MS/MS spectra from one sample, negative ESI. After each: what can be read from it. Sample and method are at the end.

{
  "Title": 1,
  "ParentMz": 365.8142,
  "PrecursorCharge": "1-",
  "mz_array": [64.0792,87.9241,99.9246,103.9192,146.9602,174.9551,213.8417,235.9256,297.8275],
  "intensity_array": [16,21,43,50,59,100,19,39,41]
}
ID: Likely inorganic or metal-containing ion. (p = 0.80) The spectrum may be mixed. It comes off at 1.4 min. Collision energy 40.

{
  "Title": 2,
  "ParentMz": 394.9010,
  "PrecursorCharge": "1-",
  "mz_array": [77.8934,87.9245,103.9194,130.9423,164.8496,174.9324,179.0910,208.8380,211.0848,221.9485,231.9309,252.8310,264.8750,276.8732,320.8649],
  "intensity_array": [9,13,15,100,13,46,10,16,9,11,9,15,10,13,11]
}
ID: Likely inorganic or metal-containing ion. (p = 0.65) The spectrum may be mixed. It comes off at 1.5 min. Collision energy 40.

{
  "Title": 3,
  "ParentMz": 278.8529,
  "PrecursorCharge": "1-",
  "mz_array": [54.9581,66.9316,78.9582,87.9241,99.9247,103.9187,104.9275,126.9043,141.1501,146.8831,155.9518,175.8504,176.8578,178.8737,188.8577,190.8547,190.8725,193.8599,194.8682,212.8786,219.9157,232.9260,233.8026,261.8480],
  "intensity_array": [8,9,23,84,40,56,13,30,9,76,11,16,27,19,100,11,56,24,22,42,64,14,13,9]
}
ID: Likely inorganic or metal-containing ion. (p = 0.80). It comes off at 1.4 min. Collision energy 40.

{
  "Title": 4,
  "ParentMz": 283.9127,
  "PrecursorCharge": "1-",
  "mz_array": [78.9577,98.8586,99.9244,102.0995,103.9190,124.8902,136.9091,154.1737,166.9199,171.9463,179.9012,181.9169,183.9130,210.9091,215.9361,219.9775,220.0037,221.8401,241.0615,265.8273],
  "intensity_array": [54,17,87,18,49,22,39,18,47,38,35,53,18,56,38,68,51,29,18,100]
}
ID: Likely inorganic or metal-containing ion. (p = 0.80) The spectrum may be mixed. It comes off at 1.5 min. Collision energy 40.

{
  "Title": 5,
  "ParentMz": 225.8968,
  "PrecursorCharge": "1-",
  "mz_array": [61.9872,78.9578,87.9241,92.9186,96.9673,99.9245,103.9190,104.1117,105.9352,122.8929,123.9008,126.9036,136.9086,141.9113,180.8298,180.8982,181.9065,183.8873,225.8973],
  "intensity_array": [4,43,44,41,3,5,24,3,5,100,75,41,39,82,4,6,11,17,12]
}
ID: Likely inorganic or metal-containing ion. (p = 0.80). It comes off at 1.5 min. Collision energy 40.

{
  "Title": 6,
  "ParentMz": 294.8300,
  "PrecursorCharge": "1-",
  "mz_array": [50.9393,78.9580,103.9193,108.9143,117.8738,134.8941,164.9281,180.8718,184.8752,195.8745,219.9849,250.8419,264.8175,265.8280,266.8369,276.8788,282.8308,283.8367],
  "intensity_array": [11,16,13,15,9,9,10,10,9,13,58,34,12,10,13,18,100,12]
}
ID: Likely inorganic or metal-containing ion. (p = 0.65) The spectrum may be mixed. It comes off at 1.4 min. Collision energy 40.

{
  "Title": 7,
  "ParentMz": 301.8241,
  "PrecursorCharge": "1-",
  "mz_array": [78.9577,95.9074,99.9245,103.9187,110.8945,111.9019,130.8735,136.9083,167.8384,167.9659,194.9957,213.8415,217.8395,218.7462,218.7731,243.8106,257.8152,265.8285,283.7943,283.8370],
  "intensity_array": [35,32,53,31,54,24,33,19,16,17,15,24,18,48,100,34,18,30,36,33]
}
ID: Likely inorganic or metal-containing ion. (p = 0.65). It comes off at 1.4 min. Collision energy 40.

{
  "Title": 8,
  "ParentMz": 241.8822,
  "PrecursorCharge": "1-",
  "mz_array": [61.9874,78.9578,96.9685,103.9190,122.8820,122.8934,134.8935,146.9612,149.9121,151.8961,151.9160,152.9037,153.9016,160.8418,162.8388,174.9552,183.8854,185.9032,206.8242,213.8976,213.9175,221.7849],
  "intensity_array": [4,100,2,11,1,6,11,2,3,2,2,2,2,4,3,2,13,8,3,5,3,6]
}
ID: Likely inorganic or metal-containing ion. (p = 0.80) The spectrum may be mixed. It comes off at 1.4 min. Collision energy 40.

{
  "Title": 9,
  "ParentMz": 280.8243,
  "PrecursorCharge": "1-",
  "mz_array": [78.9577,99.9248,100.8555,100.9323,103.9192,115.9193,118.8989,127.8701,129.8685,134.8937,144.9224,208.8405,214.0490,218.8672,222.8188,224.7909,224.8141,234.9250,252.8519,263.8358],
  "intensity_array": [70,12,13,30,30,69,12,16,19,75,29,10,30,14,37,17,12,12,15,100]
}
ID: Likely inorganic or metal-containing ion. (p = 0.80). It comes off at 1.3 min. Collision energy 40.

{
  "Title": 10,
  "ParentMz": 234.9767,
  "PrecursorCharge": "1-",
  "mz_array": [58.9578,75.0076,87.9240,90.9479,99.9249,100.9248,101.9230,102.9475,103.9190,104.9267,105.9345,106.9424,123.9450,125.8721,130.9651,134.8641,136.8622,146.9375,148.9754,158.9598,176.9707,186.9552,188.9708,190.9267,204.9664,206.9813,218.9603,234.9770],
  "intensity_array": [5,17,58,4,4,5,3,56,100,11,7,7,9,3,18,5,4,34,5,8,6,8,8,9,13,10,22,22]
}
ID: Likely inorganic or metal-containing ion. (p = 0.80) The spectrum may be mixed. It comes off at 1.5 min. Collision energy 40.

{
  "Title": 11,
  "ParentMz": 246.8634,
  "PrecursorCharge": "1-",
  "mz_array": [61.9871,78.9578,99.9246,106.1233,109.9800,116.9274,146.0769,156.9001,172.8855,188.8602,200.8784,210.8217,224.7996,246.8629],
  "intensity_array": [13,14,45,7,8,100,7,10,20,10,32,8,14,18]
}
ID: Likely inorganic or metal-containing ion. (p = 0.80) The spectrum may be mixed. It comes off at 1.4 min. Collision energy 40.

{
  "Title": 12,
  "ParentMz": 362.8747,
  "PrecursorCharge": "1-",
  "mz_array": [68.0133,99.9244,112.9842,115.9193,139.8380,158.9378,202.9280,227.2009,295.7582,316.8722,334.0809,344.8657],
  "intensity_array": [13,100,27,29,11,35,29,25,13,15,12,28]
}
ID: Likely inorganic or metal-containing ion. (p = 0.80). It comes off at 1.9 min. Collision energy 40.

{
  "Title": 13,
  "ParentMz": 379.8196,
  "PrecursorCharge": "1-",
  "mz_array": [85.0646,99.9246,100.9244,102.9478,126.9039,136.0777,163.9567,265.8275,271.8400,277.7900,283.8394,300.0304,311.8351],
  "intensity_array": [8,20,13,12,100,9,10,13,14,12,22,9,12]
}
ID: Likely inorganic or metal-containing ion. (p = 0.65) The spectrum may be mixed. It comes off at 1.4 min. Collision energy 40.

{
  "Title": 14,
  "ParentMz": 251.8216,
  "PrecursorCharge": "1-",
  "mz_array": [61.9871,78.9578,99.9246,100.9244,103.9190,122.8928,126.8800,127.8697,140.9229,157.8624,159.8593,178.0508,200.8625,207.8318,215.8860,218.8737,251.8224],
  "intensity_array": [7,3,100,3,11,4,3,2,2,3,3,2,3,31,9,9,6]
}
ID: Likely inorganic or metal-containing ion. (p = 0.80). It comes off at 1.3 min. Collision energy 40.

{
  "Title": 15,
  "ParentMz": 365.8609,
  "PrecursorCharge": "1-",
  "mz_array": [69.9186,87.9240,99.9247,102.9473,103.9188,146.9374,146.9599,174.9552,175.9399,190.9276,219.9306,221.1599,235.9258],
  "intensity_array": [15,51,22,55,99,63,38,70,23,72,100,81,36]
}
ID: Likely inorganic or metal-containing ion. (p = 0.80). It comes off at 1.5 min. Collision energy 40.

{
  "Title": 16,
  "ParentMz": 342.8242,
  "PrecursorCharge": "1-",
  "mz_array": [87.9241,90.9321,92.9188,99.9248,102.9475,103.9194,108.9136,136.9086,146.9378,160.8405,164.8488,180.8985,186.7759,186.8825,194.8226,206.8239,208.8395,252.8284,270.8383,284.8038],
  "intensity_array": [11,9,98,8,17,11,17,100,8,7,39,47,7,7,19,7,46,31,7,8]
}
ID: Likely inorganic or metal-containing ion. (p = 0.80). It comes off at 1.4 min. Collision energy 40.

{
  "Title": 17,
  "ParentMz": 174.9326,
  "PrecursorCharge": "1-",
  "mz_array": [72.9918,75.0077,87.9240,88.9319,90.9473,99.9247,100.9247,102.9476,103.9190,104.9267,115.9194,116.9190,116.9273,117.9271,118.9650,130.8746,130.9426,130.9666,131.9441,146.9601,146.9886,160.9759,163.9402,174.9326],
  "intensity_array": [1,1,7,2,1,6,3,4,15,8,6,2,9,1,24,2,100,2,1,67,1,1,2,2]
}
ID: Likely inorganic or metal-containing ion. (p = 0.80) The spectrum may be mixed. It comes off at 1.5 min. Collision energy 40.

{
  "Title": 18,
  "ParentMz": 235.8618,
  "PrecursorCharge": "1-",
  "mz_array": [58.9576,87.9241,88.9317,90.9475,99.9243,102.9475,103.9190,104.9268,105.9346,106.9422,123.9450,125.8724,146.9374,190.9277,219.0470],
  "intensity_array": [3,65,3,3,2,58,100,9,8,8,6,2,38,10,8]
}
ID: Likely inorganic or metal-containing ion. (p = 0.80) The spectrum may be mixed. It comes off at 1.5 min. Collision energy 40.

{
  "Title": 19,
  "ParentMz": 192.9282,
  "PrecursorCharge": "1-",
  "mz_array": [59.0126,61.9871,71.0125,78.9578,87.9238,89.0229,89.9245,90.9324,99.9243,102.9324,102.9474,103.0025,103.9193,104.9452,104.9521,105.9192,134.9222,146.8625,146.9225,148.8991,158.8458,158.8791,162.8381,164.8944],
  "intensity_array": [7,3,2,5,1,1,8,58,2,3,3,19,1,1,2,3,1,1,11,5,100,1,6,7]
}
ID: Likely inorganic or metal-containing ion. (p = 0.80). It comes off at 1.3 min. Collision energy 40.

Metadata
Source: Edwardsiella tarda
Mass spectrometer: Agilent 6470A
Sample: time: 5 h; treatment: exogenous L-arginine; strain: ATCC 15947; material: Bacterial cells; medium: M9 minimal medium; chromatography: Normal phase; Agilent ZORBAX Eclipse Plus C18 (100 x 2.1 mm, 3.5 µm)
Study: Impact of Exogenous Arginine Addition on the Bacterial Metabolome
